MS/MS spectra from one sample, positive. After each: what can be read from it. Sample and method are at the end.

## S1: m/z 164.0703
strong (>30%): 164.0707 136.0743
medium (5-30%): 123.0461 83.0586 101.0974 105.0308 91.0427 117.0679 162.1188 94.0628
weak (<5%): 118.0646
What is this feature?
Best ion formula, uncertain: C9H10NO2+. Observed at 196 s.
Assigned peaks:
164.0707 precursor
136.0743 C8H10NO+ (CO lost)
118.0646 C8H8N+ (CH2O2 lost)

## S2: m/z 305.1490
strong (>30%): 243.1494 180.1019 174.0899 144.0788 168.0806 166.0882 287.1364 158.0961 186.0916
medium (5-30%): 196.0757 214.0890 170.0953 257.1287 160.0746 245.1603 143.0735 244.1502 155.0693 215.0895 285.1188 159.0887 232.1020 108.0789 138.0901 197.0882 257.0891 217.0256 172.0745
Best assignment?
Best ion formula, uncertain: C16H21N2O4+. Observed at 197 s.
Assigned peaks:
257.1287 C15H17N2O2+ (CH4O2 lost)
243.1494 C15H19N2O+ (CH2O3 lost)
196.0757 C13H10NO+
186.0916 C12H12NO+
180.1019 C10H14NO2+
174.0899 C11H12NO+
172.0745 C11H10NO+
170.0953 C12H12N+
168.0806 C12H10N+
160.0746 C10H10NO+
158.0961 C11H12N+
155.0693 C8H11O3+
143.0735 C10H9N+•
138.0901 C8H12NO+

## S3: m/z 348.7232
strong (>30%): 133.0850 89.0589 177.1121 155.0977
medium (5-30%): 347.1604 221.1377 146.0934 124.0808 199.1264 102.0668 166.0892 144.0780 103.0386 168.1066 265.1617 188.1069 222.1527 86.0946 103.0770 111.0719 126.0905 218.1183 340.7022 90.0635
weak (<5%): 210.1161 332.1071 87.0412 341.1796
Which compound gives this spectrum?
Fragments with one fitting formula: 103.0386 C4H7O3+, 89.0589 C4H9O2+. Often a marker: 89.0589 (polyethylene glycol unit); isomers are possible. No confident formula. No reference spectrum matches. Observed at 198 s.

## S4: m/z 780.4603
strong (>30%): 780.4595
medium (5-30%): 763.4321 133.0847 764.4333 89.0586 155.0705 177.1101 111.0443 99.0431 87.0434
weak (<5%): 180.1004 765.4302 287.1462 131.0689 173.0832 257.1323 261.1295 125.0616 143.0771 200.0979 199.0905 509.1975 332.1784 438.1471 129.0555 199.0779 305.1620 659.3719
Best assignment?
Neutral losses: NH3 to 763.4321. Fragments with one fitting formula: 155.0705 C8H11O3+, 111.0443 C6H7O2+, 87.0434 C4H7O2+. No confident formula. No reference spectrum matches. Observed at 199 s.

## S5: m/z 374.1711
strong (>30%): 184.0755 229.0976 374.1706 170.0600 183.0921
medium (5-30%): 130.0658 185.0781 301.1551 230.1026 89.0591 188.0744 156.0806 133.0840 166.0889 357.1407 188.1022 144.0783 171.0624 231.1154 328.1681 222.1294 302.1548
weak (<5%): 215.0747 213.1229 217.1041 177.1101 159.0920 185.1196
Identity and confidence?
Fragments with one fitting formula: 156.0806 C11H10N+, 89.0591 C4H9O2+. Often a marker: 89.0591 (polyethylene glycol unit); isomers are possible. No confident formula. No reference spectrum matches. Observed at 199 s.

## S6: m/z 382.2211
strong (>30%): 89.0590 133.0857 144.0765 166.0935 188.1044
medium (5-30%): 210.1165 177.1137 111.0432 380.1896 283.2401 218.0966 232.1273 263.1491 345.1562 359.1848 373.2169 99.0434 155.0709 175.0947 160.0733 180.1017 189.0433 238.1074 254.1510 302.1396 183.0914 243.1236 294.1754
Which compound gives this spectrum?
Best ion formula, uncertain: C20H32NO6+. A better scan would help confirm this. Observed at 200 s.
Assigned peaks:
263.1491 C12H23O6+
238.1074 C12H16NO4+
180.1017 C10H14NO2+
177.1137 C11H15NO+•
133.0857 C6H13O3+
111.0432 C6H7O2+
99.0434 C5H7O2+
89.0590 C4H9O2+

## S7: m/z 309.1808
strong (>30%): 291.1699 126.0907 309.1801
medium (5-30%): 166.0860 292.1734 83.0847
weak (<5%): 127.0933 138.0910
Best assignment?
Best ion formula, uncertain: C16H25N2O4+. A better scan would help confirm this. Observed at 200 s.
Assigned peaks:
309.1801 precursor
291.1699 C16H23N2O3+ (H2O lost)
166.0860 C9H12NO2+
126.0907 C7H12NO+
83.0847 C6H11+

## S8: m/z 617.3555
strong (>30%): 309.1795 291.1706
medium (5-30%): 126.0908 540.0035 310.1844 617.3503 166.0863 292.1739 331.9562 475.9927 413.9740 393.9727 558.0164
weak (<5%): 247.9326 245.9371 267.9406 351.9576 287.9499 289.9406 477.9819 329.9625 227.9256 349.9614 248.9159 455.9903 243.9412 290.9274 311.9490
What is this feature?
Possibly a dimer of the ion at 309.1795. Fragments with one fitting formula: 166.0863 C9H12NO2+, 126.0908 C7H12NO+. No confident formula. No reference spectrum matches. Observed at 201 s.

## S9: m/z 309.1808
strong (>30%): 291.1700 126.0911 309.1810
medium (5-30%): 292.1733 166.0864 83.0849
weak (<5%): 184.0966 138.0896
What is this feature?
Best ion formula, uncertain: C16H25N2O4+. A better scan would help confirm this. Observed at 202 s.
Assigned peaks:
309.1810 precursor
291.1700 C16H23N2O3+ (H2O lost)
184.0966 C9H14NO3+
166.0864 C9H12NO2+
126.0911 C7H12NO+
83.0849 C6H11+

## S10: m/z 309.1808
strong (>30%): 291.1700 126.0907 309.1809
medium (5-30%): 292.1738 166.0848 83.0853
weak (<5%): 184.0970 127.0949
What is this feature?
Best ion formula, uncertain: C16H25N2O4+. A better scan would help confirm this. Observed at 203 s.
Assigned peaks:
309.1809 precursor
291.1700 C16H23N2O3+ (H2O lost)
184.0970 C9H14NO3+
166.0848 C9H12NO2+
126.0907 C7H12NO+
83.0853 C6H11+

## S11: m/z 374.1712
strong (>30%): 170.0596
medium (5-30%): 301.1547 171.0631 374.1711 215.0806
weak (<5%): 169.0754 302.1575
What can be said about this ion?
Likely formula C19H23N3O5 ([M+H]+, ion C19H24N3O5+). Observed at 204 s.
Assigned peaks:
374.1711 precursor
301.1547 C17H21N2O3+ (C2H3NO2 lost)
215.0806 C12H11N2O2+
170.0596 C11H8NO+
169.0754 C11H9N2+

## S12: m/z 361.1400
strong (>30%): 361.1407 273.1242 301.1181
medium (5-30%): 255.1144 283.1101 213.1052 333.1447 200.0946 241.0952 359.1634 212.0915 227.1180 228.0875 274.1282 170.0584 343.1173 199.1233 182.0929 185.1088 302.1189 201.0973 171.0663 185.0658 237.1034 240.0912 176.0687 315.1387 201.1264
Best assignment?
Neutral losses: CO to 333.1447, C2H4O2 to 301.1181. No confident formula. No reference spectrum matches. Observed at 204 s.

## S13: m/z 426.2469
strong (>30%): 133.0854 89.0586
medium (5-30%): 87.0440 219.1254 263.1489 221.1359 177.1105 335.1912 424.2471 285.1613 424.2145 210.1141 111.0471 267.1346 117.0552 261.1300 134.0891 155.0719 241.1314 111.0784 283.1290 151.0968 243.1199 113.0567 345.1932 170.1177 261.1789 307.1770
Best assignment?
Fragments with one fitting formula: 170.1177 C9H16NO2+, 133.0854 C6H13O3+, 87.0440 C4H7O2+. Often a marker: 133.0854 (polyethylene glycol unit); isomers are possible. No confident formula. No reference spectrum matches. Observed at 205 s.

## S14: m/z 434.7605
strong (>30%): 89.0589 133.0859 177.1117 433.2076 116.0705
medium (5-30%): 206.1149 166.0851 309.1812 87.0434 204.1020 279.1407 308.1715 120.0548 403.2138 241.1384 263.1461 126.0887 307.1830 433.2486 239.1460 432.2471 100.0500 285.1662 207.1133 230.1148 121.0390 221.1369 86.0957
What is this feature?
Fragments with one fitting formula: 133.0859 C6H13O3+, 120.0548 C6H6N3+, 116.0705 C5H10NO2+, 100.0500 C3H6N3O+, 89.0589 C4H9O2+, 87.0434 C4H7O2+, 86.0957 C5H12N+. Often a marker: 133.0859 (polyethylene glycol unit), 89.0589 (polyethylene glycol unit); isomers are possible. No confident formula. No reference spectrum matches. Observed at 205 s.

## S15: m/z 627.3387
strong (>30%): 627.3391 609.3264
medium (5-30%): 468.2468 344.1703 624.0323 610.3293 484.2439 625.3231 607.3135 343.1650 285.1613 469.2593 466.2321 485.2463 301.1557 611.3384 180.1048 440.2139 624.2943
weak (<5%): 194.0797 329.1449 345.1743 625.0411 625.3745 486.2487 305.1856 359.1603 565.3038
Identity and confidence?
Best ion formula, uncertain: C33H47N4O8+. Observed at 205 s.
Assigned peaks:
627.3391 precursor
609.3264 C33H45N4O7+ (H2O lost)
484.2439 C26H34N3O6+
468.2468 C26H34N3O5+
466.2321 C26H32N3O5+
440.2139 C21H32N2O8+•
359.1603 C19H23N2O5+
344.1703 C16H26NO7+
343.1650 C19H23N2O4+
329.1449 C13H21N4O6+
305.1856 C17H25N2O3+
301.1557 C20H19N3+•

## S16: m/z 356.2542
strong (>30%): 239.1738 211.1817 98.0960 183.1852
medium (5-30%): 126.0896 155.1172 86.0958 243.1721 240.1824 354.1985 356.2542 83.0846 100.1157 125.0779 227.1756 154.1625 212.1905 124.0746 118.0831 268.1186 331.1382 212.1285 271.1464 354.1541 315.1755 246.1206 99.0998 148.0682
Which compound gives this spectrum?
Best ion formula, uncertain: C18H34N3O4+. Observed at 206 s.
Assigned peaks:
356.2542 precursor
243.1721 C15H21N3+•
239.1738 C13H23N2O2+
227.1756 C12H23N2O2+
212.1285 C11H18NO3+
183.1852 C11H23N2+
155.1172 C8H15N2O+
124.0746 C7H10NO+
98.0960 C6H12N+
86.0958 C5H12N+
83.0846 C6H11+

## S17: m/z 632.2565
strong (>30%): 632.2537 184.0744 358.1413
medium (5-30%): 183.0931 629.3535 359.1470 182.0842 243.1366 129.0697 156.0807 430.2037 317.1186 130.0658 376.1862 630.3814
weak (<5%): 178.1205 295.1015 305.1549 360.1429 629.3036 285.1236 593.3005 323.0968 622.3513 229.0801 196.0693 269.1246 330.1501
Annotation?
Fragments with one fitting formula: 156.0807 C11H10N+, 129.0697 C10H9+. No confident formula. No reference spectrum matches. Observed at 208 s.

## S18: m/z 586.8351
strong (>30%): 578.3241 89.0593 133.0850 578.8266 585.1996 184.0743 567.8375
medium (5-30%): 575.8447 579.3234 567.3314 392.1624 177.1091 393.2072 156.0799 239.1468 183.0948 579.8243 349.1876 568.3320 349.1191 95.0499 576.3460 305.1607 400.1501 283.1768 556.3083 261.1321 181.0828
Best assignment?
Fragments with one fitting formula: 156.0799 C11H10N+, 89.0593 C4H9O2+. Often a marker: 89.0593 (polyethylene glycol unit); isomers are possible. No confident formula. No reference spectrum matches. Observed at 209 s.

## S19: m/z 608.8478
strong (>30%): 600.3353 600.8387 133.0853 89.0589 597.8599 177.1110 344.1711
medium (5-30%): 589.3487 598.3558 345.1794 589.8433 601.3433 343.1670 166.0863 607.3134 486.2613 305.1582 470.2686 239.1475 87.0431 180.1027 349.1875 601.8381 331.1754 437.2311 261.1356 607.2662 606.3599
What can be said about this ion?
Fragments with one fitting formula: 166.0863 C9H12NO2+, 89.0589 C4H9O2+, 87.0431 C4H7O2+. Often a marker: 89.0589 (polyethylene glycol unit); isomers are possible. No confident formula. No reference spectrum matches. Observed at 211 s.

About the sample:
Sample origin: Homo sapiens
Instrument: maXis impact HD
Preparation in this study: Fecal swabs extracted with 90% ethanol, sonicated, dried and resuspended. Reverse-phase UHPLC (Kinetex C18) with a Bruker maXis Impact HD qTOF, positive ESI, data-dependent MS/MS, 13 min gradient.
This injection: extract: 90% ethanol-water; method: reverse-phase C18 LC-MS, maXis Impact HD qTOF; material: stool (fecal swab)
Data set: American Gut Phase 1 - Metabolomics
Tags: human, stool, fecal, metabolome
